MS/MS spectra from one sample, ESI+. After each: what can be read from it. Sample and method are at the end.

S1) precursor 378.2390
strong (>30%): 120.0799 [C8H10N+] 166.0850 185.1637 [C10H21N2O+] 363.1786
medium (5-30%): 95.0501 109.1004 [C8H13+] 119.0853 [C9H11+] 121.0625 [C6H7N3+•] 121.0998 131.0848 [C10H11+] 135.0752 135.1158 [C10H15+] 136.0762 [C8H10NO+] 145.0962 [C6H13N2O2+] 147.0810 [C10H11O+] 149.0957 [C10H13O+] 151.0403 151.0758 [C9H11O2+] 159.1149 165.0596 165.0892 [C8H11N3O+•] 176.1073 [C11H14NO+] 178.1277 179.1373 183.1004 [C8H13N3O2+•] 199.1111 [C14H15O+] 199.1505 209.1203 213.0951 213.1594 [C11H21N2O2+] 223.0959 [C12H15O4+] 225.1302 233.1598 239.1052 241.1256 376.2469
-> Likely formula C20H31N3O4 ([M+H]+, ion C20H32N3O4+). A better scan would help confirm this. Confidence 0.74. It comes off at 194 s.
Structure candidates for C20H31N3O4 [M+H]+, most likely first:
- Phe-Val-Ile, CCC(C)C(NC(=O)C(NC(=O)C(N)Cc1ccccc1)C(C)C)C(=O)O 0.11
- Leu-Val-Phe, CC(C)CC(N)C(=O)NC(C(=O)NC(Cc1ccccc1)C(=O)O)C(C)C 0.05
- Phe-Ile-Val, CCC(C)C(NC(=O)C(N)Cc1ccccc1)C(=O)NC(C(=O)O)C(C)C 0.04
- Ile-Val-Phe, CCC(C)C(N)C(=O)NC(C(=O)NC(Cc1ccccc1)C(=O)O)C(C)C 0.03
- Val-Ile-Phe, CCC(C)C(NC(=O)C(N)C(C)C)C(=O)NC(Cc1ccccc1)C(=O)O 0.03
- none of these 0.74

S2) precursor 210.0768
strong (>30%): 120.0449 [C7H6NO+ loss of C3H6O3] 146.0599 [C9H8NO+ loss of CH2O2 + H2O]
medium (5-30%): 104.0517 105.0681 118.0662 121.0467 128.0571 174.0539 [C10H8NO2+ loss of 2 H2O] 183.1460 185.0726
weak (<5%): 95.0481 106.0742 107.0901 108.0525 115.0524 119.0706 123.0078 123.0832 130.0765 132.0414 135.1209 147.0578 149.0875 157.1026 163.0760 164.0686 165.0851 165.1245 166.1079 169.1006 171.0915 175.0505 191.0016 192.0206 195.0821 198.9694
-> [M+H]+ of C10H11NO4; best candidate, uncertain: 2-[[(2S)-2-Hydroxy-1-oxopropyl]amino]benzoic acid, CC(O)C(=O)Nc1ccccc1C(=O)O. Likely class: Benzene and substituted derivatives. A better scan would help confirm this. Confidence 0.55. It comes off at 191 s.
Structure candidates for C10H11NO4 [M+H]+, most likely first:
- 2-[[(2S)-2-Hydroxy-1-oxopropyl]amino]benzoic acid, CC(O)C(=O)Nc1ccccc1C(=O)O 0.55
- 3-[2-(hydroxyamino)phenyl]-2-methyl-3-oxopropanoic acid, CC(C(=O)O)C(=O)c1ccccc1NO 0.06
- none of these 0.39

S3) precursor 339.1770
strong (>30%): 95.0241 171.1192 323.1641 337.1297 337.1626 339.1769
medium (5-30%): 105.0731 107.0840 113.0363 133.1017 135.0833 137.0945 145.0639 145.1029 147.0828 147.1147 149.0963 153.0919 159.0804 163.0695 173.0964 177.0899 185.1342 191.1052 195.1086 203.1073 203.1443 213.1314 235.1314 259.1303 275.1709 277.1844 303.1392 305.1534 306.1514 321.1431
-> Ion formula probably C16H28NaO6+. A better scan would help confirm this. It comes off at 192 s.

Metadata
Organism or sample type: Atta texana
Instrument: maXis
This injection: material: fungus garden; setting: fungus garden layer C; extract: dichloromethane-methanol (2:1); method: C18 reversed phase LC, maXis Q-TOF, ESI positive
Title: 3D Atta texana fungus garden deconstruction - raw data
Keywords: Atta texana, Fungus-growing Atta texana
MassIVE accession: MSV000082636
